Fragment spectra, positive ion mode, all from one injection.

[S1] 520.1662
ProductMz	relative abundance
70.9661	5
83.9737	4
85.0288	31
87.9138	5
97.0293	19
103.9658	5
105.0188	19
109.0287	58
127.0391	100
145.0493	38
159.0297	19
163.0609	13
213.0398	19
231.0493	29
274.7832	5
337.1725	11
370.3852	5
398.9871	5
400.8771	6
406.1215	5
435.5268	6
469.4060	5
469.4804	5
C21H30NO14+; most likely C21H26O14 as [M+NH4]+. No structure assigned. It comes off at 4.0 min.
Peaks: m/z 406.1215 C12H24NO14+ (loss of C9H6); m/z 231.0493 C9H11O7+; m/z 213.0398 C9H9O6+; m/z 163.0609 C6H11O5+; m/z 159.0297 C6H7O5+; m/z 145.0493 C6H9O4+; m/z 127.0391 C6H7O3+; m/z 109.0287 C6H5O2+; m/z 105.0188 C3H5O4+; m/z 97.0293 C5H5O2+; m/z 85.0288 C4H5O2+

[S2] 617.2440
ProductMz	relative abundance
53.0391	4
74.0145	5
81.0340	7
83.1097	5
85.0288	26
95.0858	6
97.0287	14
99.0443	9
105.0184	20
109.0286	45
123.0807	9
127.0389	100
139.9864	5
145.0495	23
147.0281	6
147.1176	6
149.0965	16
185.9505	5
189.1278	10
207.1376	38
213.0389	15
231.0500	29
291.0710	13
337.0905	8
C28H41O15+; most likely C28H40O15 as [M+H]+. No structure assigned. It comes off at 4.8 min.
Peaks: m/z 291.0710 C11H15O9+; m/z 231.0500 C9H11O7+; m/z 213.0389 C9H9O6+; m/z 207.1376 C13H19O2+; m/z 189.1278 C13H17O+; m/z 149.0965 C10H13O+; m/z 147.1176 C11H15+; m/z 147.0281 C5H7O5+; m/z 145.0495 C6H9O4+; m/z 127.0389 C6H7O3+; m/z 123.0807 C8H11O+; m/z 109.0286 C6H5O2+; m/z 105.0184 C3H5O4+; m/z 99.0443 C5H7O2+; m/z 97.0287 C5H5O2+; m/z 95.0858 C7H11+; m/z 85.0288 C4H5O2+; m/z 81.0340 C5H5O+; m/z 53.0391 C4H5+

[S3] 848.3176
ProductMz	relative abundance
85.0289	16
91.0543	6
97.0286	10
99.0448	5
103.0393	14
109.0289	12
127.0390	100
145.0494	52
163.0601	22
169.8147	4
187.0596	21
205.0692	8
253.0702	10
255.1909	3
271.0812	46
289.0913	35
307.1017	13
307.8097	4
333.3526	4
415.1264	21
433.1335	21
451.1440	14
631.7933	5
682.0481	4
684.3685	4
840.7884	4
Best ion formula, uncertain: C37H54NO21+. It comes off at 4.6 min.
Peaks: m/z 451.1440 C18H27O13+; m/z 433.1335 C18H25O12+; m/z 307.1017 C12H19O9+; m/z 289.0913 C12H17O8+; m/z 271.0812 C12H15O7+; m/z 253.0702 C12H13O6+; m/z 187.0596 C8H11O5+; m/z 163.0601 C6H11O5+; m/z 145.0494 C6H9O4+; m/z 127.0390 C6H7O3+; m/z 109.0289 C6H5O2+; m/z 103.0393 C4H7O3+; m/z 99.0448 C5H7O2+; m/z 97.0286 C5H5O2+; m/z 91.0543 C7H7+; m/z 85.0289 C4H5O2+

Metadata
Sample origin: Canistrum seidelianum
Instrument: Orbitrap Fusion
Setting: botanical garden, adult live plants
Material: flower
Study: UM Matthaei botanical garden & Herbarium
